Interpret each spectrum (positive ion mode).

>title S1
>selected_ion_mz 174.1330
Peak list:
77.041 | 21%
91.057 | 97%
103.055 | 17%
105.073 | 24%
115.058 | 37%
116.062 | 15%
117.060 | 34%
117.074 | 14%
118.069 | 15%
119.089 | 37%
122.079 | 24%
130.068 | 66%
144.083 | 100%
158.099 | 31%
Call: Neutral losses: C4H8 to 118.069, C3H9N to 115.058. Retention time: 9.5 min.

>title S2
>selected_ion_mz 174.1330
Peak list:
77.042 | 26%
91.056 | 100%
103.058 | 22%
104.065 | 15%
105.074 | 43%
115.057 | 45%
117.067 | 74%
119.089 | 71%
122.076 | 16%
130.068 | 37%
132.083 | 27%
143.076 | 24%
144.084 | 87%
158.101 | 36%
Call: No confident match or formula. Retention time: 9.5 min.

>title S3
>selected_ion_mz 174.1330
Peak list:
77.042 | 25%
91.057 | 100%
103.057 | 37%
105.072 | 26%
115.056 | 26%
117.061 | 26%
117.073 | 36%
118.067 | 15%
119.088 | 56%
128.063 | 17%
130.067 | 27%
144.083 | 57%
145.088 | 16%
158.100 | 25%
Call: Ion formula probably C9H20NS+. This spectrum alone may not be enough to confirm it. Retention time: 9.5 min.

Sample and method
Sample origin: Bacillus velezensis and Burkholderia glumae
Acquired on: Xevo G2 Q-Tof
Preparation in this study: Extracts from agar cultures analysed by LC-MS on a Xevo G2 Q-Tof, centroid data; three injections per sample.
Setting: co-culture zone, pathogen side
Treatment: co-culture with B. glumae
Project: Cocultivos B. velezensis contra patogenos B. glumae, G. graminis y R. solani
Keywords: coculture
